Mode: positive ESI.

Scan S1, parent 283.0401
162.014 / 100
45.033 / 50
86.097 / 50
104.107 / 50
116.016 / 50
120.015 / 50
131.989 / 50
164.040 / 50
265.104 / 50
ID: Tentative composition C8H15N2O5S2+. A better scan would help confirm this. The spectrum may be mixed. Eluted at 391 s.
Peaks:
- 45.033: C2H5O+
- 86.097: C5H12N+ (loss of C3H3NO5S2)
- 104.107: C5H14NO+ (loss of C3HNO4S2)
- 116.016: C4H6NOS+ (loss of C4H9NO4S)

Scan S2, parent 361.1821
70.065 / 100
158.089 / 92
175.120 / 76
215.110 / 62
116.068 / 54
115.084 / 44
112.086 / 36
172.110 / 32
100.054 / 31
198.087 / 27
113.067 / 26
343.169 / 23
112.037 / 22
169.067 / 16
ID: C13H25N6O6+; most likely C13H24N6O6 as [M+H]+. No structure assigned. Eluted at 392 s.
Peaks:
- 70.065: C4H8N+
- 112.086: C5H10N3+
- 198.087: C8H12N3O3+ (loss of C5H13N3O3)
- 343.169: C13H23N6O5+ (loss of H2O)

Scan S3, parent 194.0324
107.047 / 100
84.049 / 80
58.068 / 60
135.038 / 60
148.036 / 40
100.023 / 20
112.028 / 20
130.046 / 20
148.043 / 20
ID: Composition C6H9KN3O2+; not identified further. This ion alone may not settle the call. Much of the strong signal is not assigned to this ion. Eluted at 395 s.

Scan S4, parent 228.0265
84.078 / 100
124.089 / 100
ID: Tentative composition C5H11NO7P+. A better scan would help confirm this. Much of the strong signal is not assigned to this ion. Eluted at 395 s.

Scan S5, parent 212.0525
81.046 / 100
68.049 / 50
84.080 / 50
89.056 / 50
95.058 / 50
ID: Composition C7H11NNaO5+; not identified further. This ion alone may not settle the call. Eluted at 394 s.

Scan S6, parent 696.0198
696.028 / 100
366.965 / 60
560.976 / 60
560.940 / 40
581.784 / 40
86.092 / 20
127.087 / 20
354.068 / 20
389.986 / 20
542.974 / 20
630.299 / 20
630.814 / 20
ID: Reads as inorganic or metal-containing ion. Eluted at 391 s.

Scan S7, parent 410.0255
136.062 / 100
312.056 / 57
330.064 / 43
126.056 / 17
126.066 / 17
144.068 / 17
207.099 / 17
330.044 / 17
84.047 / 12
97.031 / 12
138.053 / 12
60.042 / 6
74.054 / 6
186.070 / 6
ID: Composition C10H14N5O9P2+; not identified further. Class: Purine nucleotides. Eluted at 388 s.
Peaks:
- 126.056: C6H8NO2+
- 126.066: C5H8N3O+
Possible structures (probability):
- Adenosine 5'-diphosphate, Nc1ncnc2c1ncn2C1OC(COP(=O)(O)OP(=O)(O)O)C(O)C1O as [M+H-H2O]+ 30%
- Nc1ncnc2c1ncn2C1OC(COP(=O)(O)OP(=O)=O)C(O)C1O as [M+H]+ 6%
- adenosine-2'-5'-diphosphate, Nc1ncnc2c1ncn2C1OC(COP(=O)(O)O)C(O)C1OP(=O)(O)O as [M+H-H2O]+ 5%
- adenosine-5'-phosphate-2',3'-cyclic phosphate, Nc1ncnc2c1ncn2C1OC(COP(=O)(O)O)C2OP(=O)(O)OC21 as [M+H]+ 4%
- Adenosine 3',5'-diphosphate, Nc1ncnc2c1ncn2C1OC(COP(=O)(O)O)C(OP(=O)(O)O)C1O as [M+H-H2O]+ 4%
- other 51%

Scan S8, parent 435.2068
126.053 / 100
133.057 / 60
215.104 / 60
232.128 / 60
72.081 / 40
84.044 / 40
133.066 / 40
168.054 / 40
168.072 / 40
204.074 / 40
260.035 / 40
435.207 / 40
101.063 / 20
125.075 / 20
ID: Tentative composition C17H31N4O9+. Eluted at 389 s.
Peaks:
- 72.081: C4H10N+
- 84.044: C4H6NO+
- 168.054: C10H6N3+
- 215.104: C9H15N2O4+
- 232.128: C9H18N3O4+
- 435.207: C17H31N4O9+ precursor
Possible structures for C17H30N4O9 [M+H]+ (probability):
- CC(=O)NC1C(NC(=O)CC(NC(=O)C(N)C(C)C)C(=O)O)OC(CO)C(O)C1O (in silico) 11%
- CC(=O)NCNC(=O)C(NC(C)=O)C(C)OC1OC(CO)C(O)C(O)C1NC(C)=O 9%
- other 80%

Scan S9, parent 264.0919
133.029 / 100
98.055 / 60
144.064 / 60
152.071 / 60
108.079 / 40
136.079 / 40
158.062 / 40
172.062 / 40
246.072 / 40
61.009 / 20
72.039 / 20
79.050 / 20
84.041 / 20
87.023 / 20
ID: Unassigned. Eluted at 391 s.

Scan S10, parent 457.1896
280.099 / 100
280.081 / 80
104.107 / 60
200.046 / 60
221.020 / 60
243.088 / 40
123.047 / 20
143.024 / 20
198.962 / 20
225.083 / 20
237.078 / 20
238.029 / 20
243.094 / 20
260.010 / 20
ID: Tentative composition C17H30N4NaO9+. This ion alone may not settle the call. The spectrum may be mixed. Eluted at 389 s.
Peaks:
- 104.107: C5H14NO+
- 260.010: C5H7N3NaO8+ (loss of C12H23NO)
- 280.081: C11H15NNaO6+ (loss of C6H15N3O3)
- 280.099: C8H19NNaO8+ (loss of C9H11N3O)

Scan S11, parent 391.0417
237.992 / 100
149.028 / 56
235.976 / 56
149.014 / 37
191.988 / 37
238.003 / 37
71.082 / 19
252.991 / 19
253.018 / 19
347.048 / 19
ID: Reads as inorganic or metal-containing ion. A better scan would help confirm this. Eluted at 390 s.

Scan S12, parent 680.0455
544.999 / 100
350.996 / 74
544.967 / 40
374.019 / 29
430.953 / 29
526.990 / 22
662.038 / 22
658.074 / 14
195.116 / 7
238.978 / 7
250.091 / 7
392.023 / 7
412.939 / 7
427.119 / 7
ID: Mass differences fit H2O to 662.038. Eluted at 390 s.

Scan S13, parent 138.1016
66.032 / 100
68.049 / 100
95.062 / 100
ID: Tentative composition C7H12N3+. Eluted at 391 s.
Peaks:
- 66.032: C4H4N+ (loss of C3H8N2)
- 68.049: C4H6N+ (loss of C3H6N2)
- 95.062: C5H7N2+ (loss of C2H5N)

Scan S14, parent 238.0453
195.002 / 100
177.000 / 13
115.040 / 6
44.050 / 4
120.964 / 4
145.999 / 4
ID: Tentatively glycerol-3-phosphoethanolamine, NCCOP(=O)(O)OCC(O)CO (C5H14NO6P, [M+Na]+). Eluted at 387 s.
Peaks:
- 44.050: C2H6N+ (loss of C3H8NaO6P)
- 115.040: C5H7O3+ (loss of H7NNaO3P)
- 195.002: C3H9NaO6P+ (loss of C2H5N)
Possible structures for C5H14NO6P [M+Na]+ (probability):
- glycerol-3-phosphoethanolamine, NCCOP(=O)(O)OCC(O)CO 59%
- other 41%

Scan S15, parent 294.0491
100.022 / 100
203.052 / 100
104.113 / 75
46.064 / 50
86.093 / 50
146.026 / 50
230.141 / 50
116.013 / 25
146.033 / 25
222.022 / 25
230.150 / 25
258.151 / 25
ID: Composition C8H18KNO6P+; not identified further. This ion alone may not settle the call. Much of the strong signal is not assigned to this ion. Eluted at 394 s.

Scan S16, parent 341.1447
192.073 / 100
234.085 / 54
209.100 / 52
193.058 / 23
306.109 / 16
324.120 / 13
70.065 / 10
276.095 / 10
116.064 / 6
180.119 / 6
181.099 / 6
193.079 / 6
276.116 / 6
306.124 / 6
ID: Mass differences fit NH3 to 324.120, H2O + NH3 to 306.109. By mass alone: 70.065 C4H8N+. Eluted at 387 s.

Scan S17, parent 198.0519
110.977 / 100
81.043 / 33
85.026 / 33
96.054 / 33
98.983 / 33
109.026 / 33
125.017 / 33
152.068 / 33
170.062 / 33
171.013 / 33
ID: Composition C5H13NO5P+; not identified further. This ion alone may not settle the call. Much of the strong signal is not assigned to this ion. Eluted at 390 s.

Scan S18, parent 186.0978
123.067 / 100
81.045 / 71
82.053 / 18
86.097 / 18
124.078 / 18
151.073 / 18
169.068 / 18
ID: Tentative formulas, best first: C6H12N5O2+ (68% of fragment height). If right, neutral C6H11N5O2, [M+H]+. Under C6H12N5O2+: peaks explained: 123.067 C5H7N4+, 81.045 C4H5N2+. Eluted at 395 s.

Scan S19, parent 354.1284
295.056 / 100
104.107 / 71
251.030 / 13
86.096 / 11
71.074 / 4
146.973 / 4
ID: C11H26NNaO8P+; most likely C11H26NO8P as [M+Na]+. No structure assigned. This ion alone may not settle the call. Eluted at 387 s.
Peaks:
- 86.096: C5H12N+
- 104.107: C5H14NO+
- 251.030: C6H13NaO7P+ (loss of C5H13NO)
- 295.056: C8H17NaO8P+ (loss of C3H9N)

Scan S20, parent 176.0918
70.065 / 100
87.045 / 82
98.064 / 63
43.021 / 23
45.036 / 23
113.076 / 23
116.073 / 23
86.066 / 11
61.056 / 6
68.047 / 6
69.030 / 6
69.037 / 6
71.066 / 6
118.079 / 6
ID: Tentative composition C7H14NO4+. This spectrum alone may not be enough to confirm it. Eluted at 395 s.
Peaks:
- 70.065: C4H8N+ (loss of C3H6O4)
- 87.045: C4H7O2+ (loss of C3H7NO2)
Possible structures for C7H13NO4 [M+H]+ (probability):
- Spermidic acid, O=C(O)CCCNCCC(=O)O 37%
- other 63%

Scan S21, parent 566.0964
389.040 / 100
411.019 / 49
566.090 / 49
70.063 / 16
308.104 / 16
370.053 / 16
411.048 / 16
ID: Tentative formulas, best first: C27H20NO13+ (88% of fragment height). The spectrum may be mixed. Eluted at 393 s.

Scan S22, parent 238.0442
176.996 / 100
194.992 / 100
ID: Composition C5H14NNaO6P+; not identified further. A better scan would help confirm this. Eluted at 392 s.

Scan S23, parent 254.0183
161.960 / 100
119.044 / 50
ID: Composition C5H14KNO6P+; not identified further. This ion alone may not settle the call. Much of the strong signal is not assigned to this ion. Eluted at 388 s.

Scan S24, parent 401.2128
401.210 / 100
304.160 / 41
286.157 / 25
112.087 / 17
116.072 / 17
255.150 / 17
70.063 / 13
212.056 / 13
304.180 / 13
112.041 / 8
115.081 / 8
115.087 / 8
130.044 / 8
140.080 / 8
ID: By mass alone: 116.072 C5H10NO2+, 115.087 C5H11N2O+. Eluted at 394 s.

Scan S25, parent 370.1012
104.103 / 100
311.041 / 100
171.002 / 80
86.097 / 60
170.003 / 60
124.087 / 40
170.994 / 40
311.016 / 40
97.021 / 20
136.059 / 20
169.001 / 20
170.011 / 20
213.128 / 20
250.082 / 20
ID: Tentative composition C11H26KNO8P+. This ion alone may not settle the call. Eluted at 388 s.

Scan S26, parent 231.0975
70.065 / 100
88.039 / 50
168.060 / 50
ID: Tentative composition C9H15N2O5+. Class: Carboxylic acids and derivatives. The spectrum may be mixed. Eluted at 392 s.
Peaks:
- 70.065: C4H8N+ (loss of C5H7NO5)
- 88.039: C3H6NO2+ (loss of C6H9NO3)
Possible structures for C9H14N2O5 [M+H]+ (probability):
- Aspartyl-proline, NC(CC(=O)O)C(=O)N1CCCC1C(=O)O 13%
- other 87%

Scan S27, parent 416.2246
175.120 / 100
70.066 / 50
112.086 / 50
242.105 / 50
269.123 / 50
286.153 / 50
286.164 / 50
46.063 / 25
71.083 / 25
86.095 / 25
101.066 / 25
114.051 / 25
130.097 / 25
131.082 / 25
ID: By mass alone: 86.095 C5H12N+, 70.066 C4H8N+. Eluted at 389 s.

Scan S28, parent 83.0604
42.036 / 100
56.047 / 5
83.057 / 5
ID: Composition C4H7N2+; not identified further. A better scan would help confirm this. Much of the strong signal is not assigned to this ion. Eluted at 394 s.

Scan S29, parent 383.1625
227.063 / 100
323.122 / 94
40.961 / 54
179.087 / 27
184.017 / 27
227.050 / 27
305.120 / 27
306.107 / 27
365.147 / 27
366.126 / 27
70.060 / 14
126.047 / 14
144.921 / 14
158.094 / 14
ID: C13H24N6NaO6+; most likely C13H24N6O6 as [M+Na]+. No structure assigned. This ion alone may not settle the call. The spectrum may be mixed. Eluted at 392 s.
Peaks:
- 158.094: C9H13NNa+
- 227.063: C7H12N2NaO5+ (loss of C6H12N4O)
- 306.107: C12H17N3NaO5+ (loss of CH7N3O)

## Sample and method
Sample origin: Homo sapiens
Acquired on: ABI Sciex 6600 TripleTOF
This injection: material: Cultured cells; genotype: circLARP2 knockout; strain: PLC/PRF/5 (PLC) hepatocellular carcinoma cell line; chromatography: HILIC; ACQUITY UPLC BEH Amide (100 x 2.1mm,1.7um)
Title: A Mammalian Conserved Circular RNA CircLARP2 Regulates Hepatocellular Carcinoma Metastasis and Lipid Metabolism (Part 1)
